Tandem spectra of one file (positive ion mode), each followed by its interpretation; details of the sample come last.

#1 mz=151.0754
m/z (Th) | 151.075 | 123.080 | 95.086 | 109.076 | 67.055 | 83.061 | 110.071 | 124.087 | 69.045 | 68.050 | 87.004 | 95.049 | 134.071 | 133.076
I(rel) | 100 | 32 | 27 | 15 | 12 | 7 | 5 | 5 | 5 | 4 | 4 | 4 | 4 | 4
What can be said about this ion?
Ion formula C9H11O2+; adduct and structure open. This scan alone may not settle the call. (p = 0.98). Observed at 7.6 min.
Assigned peaks: 151.075 precursor; 123.080 C8H11O+ (loss of CO); 95.086 C7H11+ (loss of C2O2); 95.049 C6H7O+ (loss of C3H4O); 67.055 C5H7+ (loss of C4H4O2)
Structure candidates for C9H10O2 [M+H]+, most likely first: 2-Ethyl-4-(2-furanyl)-2-propenal, CCC(C=O)=Cc1ccco1, p=0.11; 2-methyl-3-(3-methylfuran-2-yl)prop-2-enal, CC(C=O)=Cc1occc1C, p=0.05; none of these, p=0.84

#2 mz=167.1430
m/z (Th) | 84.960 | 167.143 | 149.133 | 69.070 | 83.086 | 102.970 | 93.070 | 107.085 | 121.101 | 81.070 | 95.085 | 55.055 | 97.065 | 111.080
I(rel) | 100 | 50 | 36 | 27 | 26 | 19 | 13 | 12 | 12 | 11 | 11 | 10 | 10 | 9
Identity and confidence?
Ion formula C11H19O+; adduct and structure open. (p = 1.00). Observed at 7.0 min.
Assigned peaks: 167.143 precursor; 149.133 C11H17+ (loss of H2O); 121.101 C9H13+ (loss of C2H6O); 111.080 C7H11O+ (loss of C4H8); 107.085 C8H11+ (loss of C3H8O); 97.065 C6H9O+ (loss of C5H10); 95.085 C7H11+ (loss of C4H8O); 93.070 C7H9+ (loss of C4H10O); 83.086 C6H11+ (loss of C5H8O); 81.070 C6H9+ (loss of C5H10O); 69.070 C5H9+ (loss of C6H10O); 55.055 C4H7+

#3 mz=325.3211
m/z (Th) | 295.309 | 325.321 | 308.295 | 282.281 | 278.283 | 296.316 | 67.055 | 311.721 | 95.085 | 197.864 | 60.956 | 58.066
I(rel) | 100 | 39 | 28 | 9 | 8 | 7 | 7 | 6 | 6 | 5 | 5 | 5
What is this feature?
Ion formula C20H41N2O+; adduct and structure open. Observed at 6.5 min.

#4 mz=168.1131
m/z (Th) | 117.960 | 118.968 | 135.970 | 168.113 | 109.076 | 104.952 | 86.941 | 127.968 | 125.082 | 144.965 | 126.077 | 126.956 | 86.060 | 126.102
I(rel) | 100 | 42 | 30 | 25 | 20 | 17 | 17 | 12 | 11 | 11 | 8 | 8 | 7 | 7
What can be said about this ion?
C8H14N3O+; most likely C8H13N3O as [M+H]+. No structure assigned. Much of the strong signal is not assigned to this ion. Observed at 11.8 min.

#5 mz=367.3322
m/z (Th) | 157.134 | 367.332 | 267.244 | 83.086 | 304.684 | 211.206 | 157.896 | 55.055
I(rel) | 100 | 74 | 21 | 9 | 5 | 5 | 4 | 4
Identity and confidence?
Tentative formulas, best first: C22H43N2O2+ (score 0.87, explains 78%). The first would be C22H42N2O2 as [M+H]+. Under C22H43N2O2+: assigned ions: 267.244 C16H31N2O+, 211.206 C14H27O+, 157.134 C8H17N2O+, 83.086 C6H11+, 55.055 C4H7+. Observed at 6.9 min.

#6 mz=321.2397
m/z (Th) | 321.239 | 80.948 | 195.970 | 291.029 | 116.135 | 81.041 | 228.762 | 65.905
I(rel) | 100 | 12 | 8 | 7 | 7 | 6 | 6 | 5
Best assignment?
Ion formula probably C18H34NaO3+. This ion alone may not settle the call. Observed at 7.0 min.

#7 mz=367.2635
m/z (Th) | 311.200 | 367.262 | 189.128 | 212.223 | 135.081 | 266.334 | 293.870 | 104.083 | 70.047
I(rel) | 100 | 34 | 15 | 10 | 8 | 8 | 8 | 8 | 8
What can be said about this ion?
Ion formula probably C25H35O2+. (p = 0.66). Observed at 8.0 min.
Assigned peaks: 367.262 precursor; 311.200 C21H27O2+ (loss of C4H8); 189.128 C13H17O+; 135.081 C9H11O+

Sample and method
Organism: Rattus norvegicus
Instrument: Q Exactive
This injection: material: cecum; extract: 50% MeOH; method: C18 reverse phase, positive mode, Q Exactive; setting: site NY
Dataset: CMI - SEED - Cecum Metabolomics
Tags: rat, cecum, SEED, CMI
